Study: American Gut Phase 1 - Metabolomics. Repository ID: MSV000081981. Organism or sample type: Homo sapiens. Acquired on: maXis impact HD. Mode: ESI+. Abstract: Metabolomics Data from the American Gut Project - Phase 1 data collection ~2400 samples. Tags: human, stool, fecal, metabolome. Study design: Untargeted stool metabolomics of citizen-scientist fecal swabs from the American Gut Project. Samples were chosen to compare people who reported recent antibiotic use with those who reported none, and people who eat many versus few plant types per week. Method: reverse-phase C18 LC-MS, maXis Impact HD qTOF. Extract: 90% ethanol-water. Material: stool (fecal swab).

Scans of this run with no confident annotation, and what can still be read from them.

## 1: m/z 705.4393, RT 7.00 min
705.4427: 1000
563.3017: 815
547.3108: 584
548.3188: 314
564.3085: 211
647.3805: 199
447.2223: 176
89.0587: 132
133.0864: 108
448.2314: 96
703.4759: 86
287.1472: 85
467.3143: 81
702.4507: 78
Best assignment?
Ion C34H66NaO13+, likely [M+Na]+ of C34H66O13; structure open.

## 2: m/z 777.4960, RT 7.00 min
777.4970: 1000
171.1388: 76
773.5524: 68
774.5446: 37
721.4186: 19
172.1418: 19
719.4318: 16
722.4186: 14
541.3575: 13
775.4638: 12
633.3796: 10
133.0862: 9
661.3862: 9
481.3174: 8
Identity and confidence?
Ion formula probably C38H74NaO14+.

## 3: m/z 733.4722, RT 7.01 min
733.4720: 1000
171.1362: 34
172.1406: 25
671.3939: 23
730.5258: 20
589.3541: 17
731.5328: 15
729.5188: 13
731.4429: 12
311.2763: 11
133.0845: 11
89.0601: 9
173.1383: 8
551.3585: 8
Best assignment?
Ion C36H70NaO13+, likely [M+Na]+ of C36H70O13; structure open.

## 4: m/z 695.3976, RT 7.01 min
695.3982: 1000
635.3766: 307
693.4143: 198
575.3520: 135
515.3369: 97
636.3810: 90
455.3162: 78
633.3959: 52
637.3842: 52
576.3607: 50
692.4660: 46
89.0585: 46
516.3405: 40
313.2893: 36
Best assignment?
Ion formula probably C35H60NaO12+. This scan alone may not settle the call.

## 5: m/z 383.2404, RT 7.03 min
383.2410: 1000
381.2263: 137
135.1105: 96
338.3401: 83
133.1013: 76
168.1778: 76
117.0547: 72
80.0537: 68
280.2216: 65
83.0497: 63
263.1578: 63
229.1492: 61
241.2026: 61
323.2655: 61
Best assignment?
Ion formula C19H36NaO6+; adduct and structure open. Another ion of the same compound would help confirm this.

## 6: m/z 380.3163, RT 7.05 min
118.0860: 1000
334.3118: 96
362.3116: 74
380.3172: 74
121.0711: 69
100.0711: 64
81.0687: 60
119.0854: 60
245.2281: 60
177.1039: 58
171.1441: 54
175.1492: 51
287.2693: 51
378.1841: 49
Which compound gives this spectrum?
A weak lead: FA 18:2 amide of valine, C23H41NO3, [M+H]+. This scan alone may not settle the call. (p = 0.54).
Peaks:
  118.0860 = C5H12NO2+
  119.0854 = C9H11+
  380.3172 = C23H42NO3+ (precursor)

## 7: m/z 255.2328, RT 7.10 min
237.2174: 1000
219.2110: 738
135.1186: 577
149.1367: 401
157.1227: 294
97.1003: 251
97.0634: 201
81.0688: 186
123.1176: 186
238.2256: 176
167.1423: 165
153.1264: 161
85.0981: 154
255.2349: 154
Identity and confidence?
Ion formula C16H31O2+; adduct and structure open. This scan alone may not settle the call. Some main peaks are unassigned, so the spectrum may be mixed.

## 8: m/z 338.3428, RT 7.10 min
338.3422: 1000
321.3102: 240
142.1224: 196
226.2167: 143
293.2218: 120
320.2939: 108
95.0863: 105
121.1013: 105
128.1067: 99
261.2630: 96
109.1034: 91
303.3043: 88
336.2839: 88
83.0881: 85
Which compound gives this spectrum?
Ion formula C22H44NO+; adduct and structure open. This scan alone may not settle the call.

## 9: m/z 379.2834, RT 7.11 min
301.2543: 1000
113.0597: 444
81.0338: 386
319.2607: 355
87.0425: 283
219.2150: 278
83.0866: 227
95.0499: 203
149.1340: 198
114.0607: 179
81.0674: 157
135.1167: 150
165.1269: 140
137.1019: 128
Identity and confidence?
Ion formula C23H39O4+; adduct and structure open. This scan alone may not settle the call.

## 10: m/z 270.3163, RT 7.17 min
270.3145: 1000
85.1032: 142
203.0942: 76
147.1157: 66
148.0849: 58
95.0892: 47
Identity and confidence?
Ion formula C18H40N+; adduct and structure open. This scan alone may not settle the call.

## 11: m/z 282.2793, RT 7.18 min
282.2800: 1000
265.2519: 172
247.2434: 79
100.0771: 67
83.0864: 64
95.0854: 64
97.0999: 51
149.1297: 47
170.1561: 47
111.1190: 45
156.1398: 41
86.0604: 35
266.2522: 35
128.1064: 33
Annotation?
Ion formula C18H36NO+; adduct and structure open. This scan alone may not settle the call.

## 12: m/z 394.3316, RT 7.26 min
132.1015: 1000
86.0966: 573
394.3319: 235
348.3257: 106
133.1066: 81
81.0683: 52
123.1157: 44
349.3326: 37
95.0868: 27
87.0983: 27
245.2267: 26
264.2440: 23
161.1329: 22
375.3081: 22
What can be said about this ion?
A weak lead: FA 18:2 amide of leucine, C24H43NO3, [M+H]+. (p = 0.65).
Peaks:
  86.0966 = C5H12N+
  132.1015 = C6H14NO2+
  348.3257 = C23H42NO+
  394.3319 = C24H44NO3+ (precursor)

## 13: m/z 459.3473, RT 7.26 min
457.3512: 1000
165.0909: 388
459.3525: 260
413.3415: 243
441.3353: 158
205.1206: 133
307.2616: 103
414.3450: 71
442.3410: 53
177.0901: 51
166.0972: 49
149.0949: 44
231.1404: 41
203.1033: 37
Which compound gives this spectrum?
Ion formula C29H47O4+; adduct and structure open. This scan alone may not settle the call.

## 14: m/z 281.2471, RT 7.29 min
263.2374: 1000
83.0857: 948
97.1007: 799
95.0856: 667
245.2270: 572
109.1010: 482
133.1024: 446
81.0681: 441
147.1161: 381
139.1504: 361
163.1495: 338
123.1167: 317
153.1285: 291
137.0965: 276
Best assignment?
Ion formula C18H33O2+; adduct and structure open. This scan alone may not settle the call. (p = 0.98).
Peaks:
  83.0857 = C6H11+
  95.0856 = C7H11+
  97.1007 = C7H13+
  109.1010 = C8H13+
  123.1167 = C9H15+
  137.0965 = C9H13O+
  147.1161 = C11H15+
  245.2270 = C18H29+
  263.2374 = C18H31O+

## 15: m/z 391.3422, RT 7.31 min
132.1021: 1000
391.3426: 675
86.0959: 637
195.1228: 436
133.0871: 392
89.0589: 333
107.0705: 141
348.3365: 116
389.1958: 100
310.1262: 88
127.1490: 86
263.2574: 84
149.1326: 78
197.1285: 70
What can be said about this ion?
Losses from the precursor: HNCO to 348.3365. Fragments with one fitting formula: 149.1326 C11H17+, 132.1021 C6H14NO2+, 107.0705 C4H11O3+. Formula: undetermined. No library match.

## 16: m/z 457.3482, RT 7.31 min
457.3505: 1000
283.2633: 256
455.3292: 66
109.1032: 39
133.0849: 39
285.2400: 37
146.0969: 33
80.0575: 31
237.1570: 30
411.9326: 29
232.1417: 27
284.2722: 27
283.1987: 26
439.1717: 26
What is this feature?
Ion formula probably C24H50NaO6+. Another ion of the same compound would help confirm this.

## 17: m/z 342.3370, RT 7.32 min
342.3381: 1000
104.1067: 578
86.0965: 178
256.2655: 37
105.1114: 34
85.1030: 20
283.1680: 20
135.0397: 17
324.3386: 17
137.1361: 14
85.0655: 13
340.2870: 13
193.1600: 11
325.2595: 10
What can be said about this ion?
Ion formula probably C21H44NO2+. This scan alone may not settle the call. (p = 0.86).
Possible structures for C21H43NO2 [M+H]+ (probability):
  N-[(2R)-1-hydroxy-3-methylbutan-2-yl]hexadecanamide, CCCCCCCCCCCCCCCC(=O)NC(CO)C(C)C, p=10%
  N-(1-hydroxypentyl)hexadecanamide, CCCCCCCCCCCCCCCC(=O)NC(O)CCCC, p=5%
  something else, p=85%
Peaks:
  86.0965 = C5H12N+
  104.1067 = C5H14NO+
  342.3381 = C21H44NO2+ (precursor)

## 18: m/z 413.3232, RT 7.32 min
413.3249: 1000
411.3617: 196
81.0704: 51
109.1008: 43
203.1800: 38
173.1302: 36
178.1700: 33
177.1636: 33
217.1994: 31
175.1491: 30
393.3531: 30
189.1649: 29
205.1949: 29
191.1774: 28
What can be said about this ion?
Ion formula probably C22H46NaO5+. Another ion of the same compound would help confirm this.

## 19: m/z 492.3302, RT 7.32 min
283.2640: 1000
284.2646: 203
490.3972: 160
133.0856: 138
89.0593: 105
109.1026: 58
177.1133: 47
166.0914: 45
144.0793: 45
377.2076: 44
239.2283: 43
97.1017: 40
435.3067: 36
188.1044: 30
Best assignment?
Ion formula probably C28H46NO6+. This scan alone may not settle the call. (p = 0.70).
Peaks:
  283.2640 = C18H35O2+

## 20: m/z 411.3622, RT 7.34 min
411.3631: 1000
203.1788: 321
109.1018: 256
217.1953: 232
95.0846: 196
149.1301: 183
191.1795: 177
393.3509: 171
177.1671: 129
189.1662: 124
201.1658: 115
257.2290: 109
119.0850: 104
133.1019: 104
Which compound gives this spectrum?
Ion formula C29H47O+; adduct and structure open. This scan alone may not settle the call.

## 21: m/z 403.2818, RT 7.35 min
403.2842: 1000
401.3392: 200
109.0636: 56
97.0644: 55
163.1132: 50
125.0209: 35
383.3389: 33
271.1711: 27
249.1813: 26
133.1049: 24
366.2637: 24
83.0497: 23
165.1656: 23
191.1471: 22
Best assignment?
Ion formula probably C23H40NaO4+. Another ion of the same compound would help confirm this.

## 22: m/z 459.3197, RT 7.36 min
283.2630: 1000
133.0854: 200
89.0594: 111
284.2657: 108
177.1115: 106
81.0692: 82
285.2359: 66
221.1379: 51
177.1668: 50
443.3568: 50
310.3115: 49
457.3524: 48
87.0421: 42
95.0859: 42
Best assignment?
Fragments with one fitting formula: 89.0594 C4H9O2+. Formula candidates: C23H49NaO5P+ (41% of fragment height). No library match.

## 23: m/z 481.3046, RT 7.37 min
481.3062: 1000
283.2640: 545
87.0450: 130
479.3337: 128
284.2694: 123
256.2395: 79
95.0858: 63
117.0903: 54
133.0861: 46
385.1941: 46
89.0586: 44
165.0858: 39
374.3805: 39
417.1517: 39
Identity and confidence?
Fragments with one fitting formula: 133.0861 C6H13O3+, 95.0858 C7H11+. Formula: undetermined. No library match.

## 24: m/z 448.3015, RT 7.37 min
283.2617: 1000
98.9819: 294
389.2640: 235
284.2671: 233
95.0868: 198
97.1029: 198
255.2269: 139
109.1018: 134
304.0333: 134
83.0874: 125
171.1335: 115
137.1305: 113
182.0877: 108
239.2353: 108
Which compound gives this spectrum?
Formula: undetermined. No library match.

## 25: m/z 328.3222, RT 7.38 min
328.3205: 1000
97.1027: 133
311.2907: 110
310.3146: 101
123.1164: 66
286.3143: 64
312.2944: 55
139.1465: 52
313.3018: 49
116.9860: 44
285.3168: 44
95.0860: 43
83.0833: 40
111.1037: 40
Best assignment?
Ion formula C20H42NO2+; adduct and structure open. This scan alone may not settle the call.

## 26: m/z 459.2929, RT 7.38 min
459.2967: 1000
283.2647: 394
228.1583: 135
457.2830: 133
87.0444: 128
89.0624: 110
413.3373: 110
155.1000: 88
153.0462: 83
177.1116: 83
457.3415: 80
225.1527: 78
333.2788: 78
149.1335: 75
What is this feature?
Fragments with one fitting formula: 87.0444 C4H7O2+. Formula: undetermined. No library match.

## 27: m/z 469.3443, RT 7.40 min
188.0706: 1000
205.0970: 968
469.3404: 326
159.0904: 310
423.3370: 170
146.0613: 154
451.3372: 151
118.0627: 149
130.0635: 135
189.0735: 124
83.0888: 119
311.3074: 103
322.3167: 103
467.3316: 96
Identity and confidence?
A weak lead: FA 18:1 amide of tryptophan, C29H44N2O3, [M+H]+. This scan alone may not settle the call. (p = 0.68).
Peaks:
  188.0706 = C11H10NO2+
  205.0970 = C11H13N2O2+
  423.3370 = C28H43N2O+
  469.3404 = C29H45N2O3+ (precursor)

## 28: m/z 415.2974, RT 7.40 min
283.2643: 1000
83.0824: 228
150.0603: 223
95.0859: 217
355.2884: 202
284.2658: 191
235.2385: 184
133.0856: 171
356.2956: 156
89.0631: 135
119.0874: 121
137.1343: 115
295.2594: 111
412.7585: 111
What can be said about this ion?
Fragments with one fitting formula: 133.0856 C6H13O3+, 95.0859 C7H11+. Formula: undetermined. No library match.

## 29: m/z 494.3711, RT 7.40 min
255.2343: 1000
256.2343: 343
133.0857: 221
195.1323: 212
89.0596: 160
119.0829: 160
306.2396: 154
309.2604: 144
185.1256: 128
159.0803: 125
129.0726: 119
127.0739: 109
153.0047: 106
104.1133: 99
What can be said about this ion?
Fragments with one fitting formula: 133.0857 C6H13O3+, 89.0596 C4H9O2+. Formula: undetermined. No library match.
